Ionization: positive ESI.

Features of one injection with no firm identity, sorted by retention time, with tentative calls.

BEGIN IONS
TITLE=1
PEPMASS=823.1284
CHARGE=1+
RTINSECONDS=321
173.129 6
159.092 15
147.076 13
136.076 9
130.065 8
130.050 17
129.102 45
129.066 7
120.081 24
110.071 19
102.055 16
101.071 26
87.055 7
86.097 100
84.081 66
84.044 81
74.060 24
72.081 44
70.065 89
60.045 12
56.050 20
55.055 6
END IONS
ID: Fragments with one fitting formula: 159.092 C10H11N2+, 147.076 C5H11N2O3+, 136.076 C8H10NO+, 130.065 C9H8N+, 130.050 C5H8NO3+, 129.102 C6H13N2O+, 129.066 C5H9N2O2+, 120.081 C8H10N+, 110.071 C5H8N3+, 102.055 C4H8NO2+, 101.071 C4H9N2O+, 87.055 C3H7N2O+, 86.097 C5H12N+, 84.081 C5H10N+, 84.044 C4H6NO+, 74.060 C3H8NO+, 72.081 C4H10N+, 70.065 C4H8N+, 60.045 C2H6NO+, 56.050 C3H6N+, 55.055 C4H7+. Often a marker: 159.092 (tryptophan immonium), 120.081 (phenylalanine immonium), 110.071 (histidine immonium); isomers are possible.

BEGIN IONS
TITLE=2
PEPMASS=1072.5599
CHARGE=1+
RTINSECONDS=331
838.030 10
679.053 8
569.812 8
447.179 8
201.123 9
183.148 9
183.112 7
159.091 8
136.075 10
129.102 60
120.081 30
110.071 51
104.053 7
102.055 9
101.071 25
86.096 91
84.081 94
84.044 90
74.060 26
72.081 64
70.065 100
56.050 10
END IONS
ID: Fragments with one fitting formula: 159.091 C10H11N2+, 129.102 C6H13N2O+, 120.081 C8H10N+, 110.071 C5H8N3+, 102.055 C4H8NO2+, 101.071 C4H9N2O+, 86.096 C5H12N+, 84.081 C5H10N+, 84.044 C4H6NO+, 74.060 C3H8NO+, 72.081 C4H10N+, 70.065 C4H8N+, 56.050 C3H6N+. Often a marker: 120.081 (phenylalanine immonium), 110.071 (histidine immonium), 86.096 (leucine or isoleucine immonium); isomers are possible.

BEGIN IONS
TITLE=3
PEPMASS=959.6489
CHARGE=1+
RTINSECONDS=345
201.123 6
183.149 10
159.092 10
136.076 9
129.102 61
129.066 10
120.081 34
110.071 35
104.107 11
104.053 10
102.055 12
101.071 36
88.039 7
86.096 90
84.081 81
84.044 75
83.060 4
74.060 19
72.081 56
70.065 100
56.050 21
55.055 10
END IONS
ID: Fragments with one fitting formula: 159.092 C10H11N2+, 136.076 C8H10NO+, 129.066 C5H9N2O2+, 120.081 C8H10N+, 110.071 C5H8N3+, 104.107 C5H14NO+, 102.055 C4H8NO2+, 101.071 C4H9N2O+, 88.039 C3H6NO2+, 86.096 C5H12N+, 84.081 C5H10N+, 84.044 C4H6NO+, 74.060 C3H8NO+, 72.081 C4H10N+, 70.065 C4H8N+, 56.050 C3H6N+, 55.055 C4H7+. Often a marker: 120.081 (phenylalanine immonium), 110.071 (histidine immonium), 86.096 (leucine or isoleucine immonium); isomers are possible.
